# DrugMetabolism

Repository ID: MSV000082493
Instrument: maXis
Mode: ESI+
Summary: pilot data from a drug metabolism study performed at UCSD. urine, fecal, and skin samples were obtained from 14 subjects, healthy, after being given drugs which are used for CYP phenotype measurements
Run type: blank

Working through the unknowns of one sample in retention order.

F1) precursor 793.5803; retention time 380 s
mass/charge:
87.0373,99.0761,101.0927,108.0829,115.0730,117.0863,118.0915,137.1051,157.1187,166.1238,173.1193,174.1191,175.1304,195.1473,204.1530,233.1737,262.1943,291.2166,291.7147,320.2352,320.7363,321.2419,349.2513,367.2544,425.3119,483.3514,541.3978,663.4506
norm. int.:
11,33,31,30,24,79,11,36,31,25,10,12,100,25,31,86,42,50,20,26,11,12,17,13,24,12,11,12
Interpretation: Tentative composition C44H83NaO8P+. Another ion of the same compound would help confirm this.

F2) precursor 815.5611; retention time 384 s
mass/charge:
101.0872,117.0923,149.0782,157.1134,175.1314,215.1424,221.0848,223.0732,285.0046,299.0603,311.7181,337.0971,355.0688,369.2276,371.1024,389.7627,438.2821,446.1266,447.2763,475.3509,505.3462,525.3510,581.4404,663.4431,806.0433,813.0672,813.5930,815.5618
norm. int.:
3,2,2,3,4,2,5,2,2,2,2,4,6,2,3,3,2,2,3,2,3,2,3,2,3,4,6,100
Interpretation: Tentative composition C46H81NaO8P+. Another ion of the same compound would help confirm this.

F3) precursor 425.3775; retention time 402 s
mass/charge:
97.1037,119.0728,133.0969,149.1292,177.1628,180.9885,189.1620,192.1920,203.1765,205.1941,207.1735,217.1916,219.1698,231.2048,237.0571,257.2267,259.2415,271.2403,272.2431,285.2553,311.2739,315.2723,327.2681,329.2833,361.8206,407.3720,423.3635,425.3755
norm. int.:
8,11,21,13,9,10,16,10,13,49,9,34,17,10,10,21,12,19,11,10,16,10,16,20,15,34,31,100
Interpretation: Assigned ions: 329.2833 C23H37O+, 257.2267 C19H29+, 205.1941 C15H25+. Tentative composition C30H49O+.

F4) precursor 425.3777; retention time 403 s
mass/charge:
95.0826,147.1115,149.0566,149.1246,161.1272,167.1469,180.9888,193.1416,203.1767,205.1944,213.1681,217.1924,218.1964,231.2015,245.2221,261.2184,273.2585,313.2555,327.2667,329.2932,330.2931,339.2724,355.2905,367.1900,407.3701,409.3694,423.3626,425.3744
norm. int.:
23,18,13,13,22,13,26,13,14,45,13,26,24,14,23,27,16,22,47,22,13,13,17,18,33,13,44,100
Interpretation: Peaks explained: 327.2667 C23H35O+, 205.1944 C15H25+. Tentative composition C30H49O+.

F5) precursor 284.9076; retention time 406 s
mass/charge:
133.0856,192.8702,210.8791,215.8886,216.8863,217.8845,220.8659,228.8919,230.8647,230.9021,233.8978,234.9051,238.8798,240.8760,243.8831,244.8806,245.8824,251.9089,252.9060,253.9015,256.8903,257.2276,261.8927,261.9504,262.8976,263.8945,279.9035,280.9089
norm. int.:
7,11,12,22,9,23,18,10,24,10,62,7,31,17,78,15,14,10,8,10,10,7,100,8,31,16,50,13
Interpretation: Reads as inorganic or metal-containing ion. This scan alone may not settle the call. Confidence 0.62.

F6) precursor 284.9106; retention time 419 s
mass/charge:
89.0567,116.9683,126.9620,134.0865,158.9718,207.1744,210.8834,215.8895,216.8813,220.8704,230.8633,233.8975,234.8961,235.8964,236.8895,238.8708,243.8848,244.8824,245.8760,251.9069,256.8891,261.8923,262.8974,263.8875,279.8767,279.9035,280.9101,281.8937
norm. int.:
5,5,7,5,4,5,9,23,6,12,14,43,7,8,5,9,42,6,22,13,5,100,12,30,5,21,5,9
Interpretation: Reads as inorganic or metal-containing ion. Confidence 0.80.

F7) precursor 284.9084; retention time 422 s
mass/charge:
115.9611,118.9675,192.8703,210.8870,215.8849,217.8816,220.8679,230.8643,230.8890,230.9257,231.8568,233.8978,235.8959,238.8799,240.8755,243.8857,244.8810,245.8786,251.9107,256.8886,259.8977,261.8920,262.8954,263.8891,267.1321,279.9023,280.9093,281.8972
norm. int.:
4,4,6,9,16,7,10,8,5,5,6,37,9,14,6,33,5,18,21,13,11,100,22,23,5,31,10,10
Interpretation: Reads as inorganic or metal-containing ion. Confidence 0.80.

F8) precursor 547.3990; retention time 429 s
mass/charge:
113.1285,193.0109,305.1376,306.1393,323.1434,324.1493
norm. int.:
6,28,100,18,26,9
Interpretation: C33H55O6+; most likely C33H54O6 as [M+H]+. No structure assigned. This scan alone may not settle the call. Confidence 0.84.
Ranked candidates for C33H54O6 [M+H]+: 0.30 Tris(2-ethylhexyl)trimellitate, CCCCC(CC)COC(=O)c1ccc(C(=O)OCC(CC)CCCC)c(C(=O)OCC(CC)CCCC)c1; 0.11 trioctyl benzene-1,2,4-tricarboxylate, CCCCCCCCOC(=O)c1ccc(C(=O)OCCCCCCCC)c(C(=O)OCCCCCCCC)c1; 0.08 tris(2-methylheptyl) benzene-1,2,4-tricarboxylate, CCCCCC(C)COC(=O)c1ccc(C(=O)OCC(C)CCCCC)c(C(=O)OCC(C)CCCCC)c1; 0.03 CCCCCC(C)COC(=O)c1ccc(C(=O)OCCC(C)CCCC)c(C(=O)OCCCCC(C)CC)c1; 0.48 something else

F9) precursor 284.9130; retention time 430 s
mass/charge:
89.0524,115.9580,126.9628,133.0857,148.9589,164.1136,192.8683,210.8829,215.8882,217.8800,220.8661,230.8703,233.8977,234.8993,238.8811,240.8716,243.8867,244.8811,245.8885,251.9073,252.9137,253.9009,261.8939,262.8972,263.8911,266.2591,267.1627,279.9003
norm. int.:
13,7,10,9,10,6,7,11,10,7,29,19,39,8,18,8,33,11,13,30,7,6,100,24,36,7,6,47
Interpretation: Reads as inorganic or metal-containing ion. Confidence 0.80.

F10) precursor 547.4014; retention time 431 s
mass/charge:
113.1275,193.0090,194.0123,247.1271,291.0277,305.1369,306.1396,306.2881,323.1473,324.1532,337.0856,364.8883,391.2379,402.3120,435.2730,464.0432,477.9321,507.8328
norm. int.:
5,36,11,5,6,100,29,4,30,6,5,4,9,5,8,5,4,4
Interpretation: Tentatively Tris(2-ethylhexyl)trimellitate, CCCCC(CC)COC(=O)c1ccc(C(=O)OCC(CC)CCCC)c(C(=O)OCC(CC)CCCC)c1 or a related isomer (C33H54O6, [M+H]+). This scan alone may not settle the call. Confidence 0.52.
Ranked candidates for C33H54O6 [M+H]+: 0.37 Tris(2-ethylhexyl)trimellitate, CCCCC(CC)COC(=O)c1ccc(C(=O)OCC(CC)CCCC)c(C(=O)OCC(CC)CCCC)c1; 0.19 trioctyl benzene-1,2,4-tricarboxylate, CCCCCCCCOC(=O)c1ccc(C(=O)OCCCCCCCC)c(C(=O)OCCCCCCCC)c1; 0.08 tris(2-methylheptyl) benzene-1,2,4-tricarboxylate, CCCCCC(C)COC(=O)c1ccc(C(=O)OCC(C)CCCCC)c(C(=O)OCC(C)CCCCC)c1; 0.03 CCCCCC(C)COC(=O)c1ccc(C(=O)OCCC(C)CCCC)c(C(=O)OCCCCC(C)CC)c1; 0.33 something else

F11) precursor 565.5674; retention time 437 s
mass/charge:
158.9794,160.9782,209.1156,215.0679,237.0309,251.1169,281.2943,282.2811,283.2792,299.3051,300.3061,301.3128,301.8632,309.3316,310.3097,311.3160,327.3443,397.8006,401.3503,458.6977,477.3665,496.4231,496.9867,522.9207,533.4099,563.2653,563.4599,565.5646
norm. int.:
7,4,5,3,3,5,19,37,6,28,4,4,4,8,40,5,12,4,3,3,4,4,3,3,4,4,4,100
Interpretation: Fragment formulas: 310.3097 C20H40NO+, 299.3051 C18H39N2O+. Tentative composition C36H73N2O2+.

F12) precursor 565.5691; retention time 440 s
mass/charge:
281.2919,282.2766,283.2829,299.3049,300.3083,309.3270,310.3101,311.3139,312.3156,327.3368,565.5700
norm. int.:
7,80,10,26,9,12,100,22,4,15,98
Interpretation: Assigned ions: 310.3101 C20H40NO+, 282.2766 C18H36NO+. [M+H]+ of C36H72N2O2; probably N-[2-(hexadecanoylamino)ethyl]octadecanamide, CCCCCCCCCCCCCCCCCC(=O)NCCNC(=O)CCCCCCCCCCCCCCC or a near isomer. Confidence 0.72.
Ranked candidates for C36H72N2O2 [M+H]+: 0.72 N-[2-(hexadecanoylamino)ethyl]octadecanamide, CCCCCCCCCCCCCCCCCC(=O)NCCNC(=O)CCCCCCCCCCCCCCC; 0.28 something else

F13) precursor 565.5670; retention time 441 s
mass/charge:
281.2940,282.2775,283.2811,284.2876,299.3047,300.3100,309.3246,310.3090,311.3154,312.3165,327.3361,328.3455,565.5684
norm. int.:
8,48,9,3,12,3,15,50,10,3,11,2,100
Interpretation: Fragment formulas: 310.3090 C20H40NO+, 309.3246 C20H41N2+, 299.3047 C18H39N2O+, 282.2775 C18H36NO+. [M+H]+ of C36H72N2O2; probably N-[2-(hexadecanoylamino)ethyl]octadecanamide, CCCCCCCCCCCCCCCCCC(=O)NCCNC(=O)CCCCCCCCCCCCCCC or a near isomer. Confidence 0.72.
Ranked candidates for C36H72N2O2 [M+H]+: 0.72 N-[2-(hexadecanoylamino)ethyl]octadecanamide, CCCCCCCCCCCCCCCCCC(=O)NCCNC(=O)CCCCCCCCCCCCCCC; 0.28 something else

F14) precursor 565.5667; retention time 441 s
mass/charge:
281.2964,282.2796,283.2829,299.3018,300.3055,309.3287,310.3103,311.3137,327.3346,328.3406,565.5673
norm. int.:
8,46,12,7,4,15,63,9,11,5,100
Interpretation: Assigned ions: 327.3346 C20H43N2O+, 310.3103 C20H40NO+, 299.3018 C18H39N2O+, 282.2796 C18H36NO+, 281.2964 C18H37N2+. [M+H]+ of C36H72N2O2; probably N-[2-(hexadecanoylamino)ethyl]octadecanamide, CCCCCCCCCCCCCCCCCC(=O)NCCNC(=O)CCCCCCCCCCCCCCC or a near isomer. Confidence 0.72.
Ranked candidates for C36H72N2O2 [M+H]+: 0.72 N-[2-(hexadecanoylamino)ethyl]octadecanamide, CCCCCCCCCCCCCCCCCC(=O)NCCNC(=O)CCCCCCCCCCCCCCC; 0.28 something else

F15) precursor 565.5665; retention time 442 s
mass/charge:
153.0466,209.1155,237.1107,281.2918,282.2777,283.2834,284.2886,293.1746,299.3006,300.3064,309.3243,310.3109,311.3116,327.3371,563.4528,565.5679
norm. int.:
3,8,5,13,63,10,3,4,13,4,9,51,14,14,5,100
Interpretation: Fragment formulas: 327.3371 C20H43N2O+, 310.3109 C20H40NO+, 282.2777 C18H36NO+. [M+H]+ of C36H72N2O2; probably N-[2-(hexadecanoylamino)ethyl]octadecanamide, CCCCCCCCCCCCCCCCCC(=O)NCCNC(=O)CCCCCCCCCCCCCCC or a near isomer. Confidence 0.72.
Ranked candidates for C36H72N2O2 [M+H]+: 0.72 N-[2-(hexadecanoylamino)ethyl]octadecanamide, CCCCCCCCCCCCCCCCCC(=O)NCCNC(=O)CCCCCCCCCCCCCCC; 0.28 something else

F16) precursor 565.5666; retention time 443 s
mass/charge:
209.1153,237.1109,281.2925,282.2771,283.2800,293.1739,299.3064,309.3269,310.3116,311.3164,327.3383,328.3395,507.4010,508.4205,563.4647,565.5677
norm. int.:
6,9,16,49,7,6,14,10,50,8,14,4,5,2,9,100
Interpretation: Fragment formulas: 327.3383 C20H43N2O+, 310.3116 C20H40NO+, 309.3269 C20H41N2+, 299.3064 C18H39N2O+, 282.2771 C18H36NO+, 281.2925 C18H37N2+. [M+H]+ of C36H72N2O2; probably N-[2-(hexadecanoylamino)ethyl]octadecanamide, CCCCCCCCCCCCCCCCCC(=O)NCCNC(=O)CCCCCCCCCCCCCCC or a near isomer. Confidence 0.71.
Ranked candidates for C36H72N2O2 [M+H]+: 0.71 N-[2-(hexadecanoylamino)ethyl]octadecanamide, CCCCCCCCCCCCCCCCCC(=O)NCCNC(=O)CCCCCCCCCCCCCCC; 0.29 something else

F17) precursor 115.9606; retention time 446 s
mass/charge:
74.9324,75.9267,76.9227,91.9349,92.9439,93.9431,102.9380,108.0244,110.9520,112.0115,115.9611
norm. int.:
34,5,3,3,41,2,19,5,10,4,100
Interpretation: Reads as inorganic or metal-containing ion. Confidence 0.80.

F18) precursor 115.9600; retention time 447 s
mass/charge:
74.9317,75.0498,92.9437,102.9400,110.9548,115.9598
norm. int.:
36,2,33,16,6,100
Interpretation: Reads as inorganic or metal-containing ion. Confidence 0.80.

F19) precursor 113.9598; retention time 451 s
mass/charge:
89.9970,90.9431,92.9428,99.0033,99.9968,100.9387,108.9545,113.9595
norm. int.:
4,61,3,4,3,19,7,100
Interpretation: Reads as inorganic or metal-containing ion. This scan alone may not settle the call. Confidence 0.78.
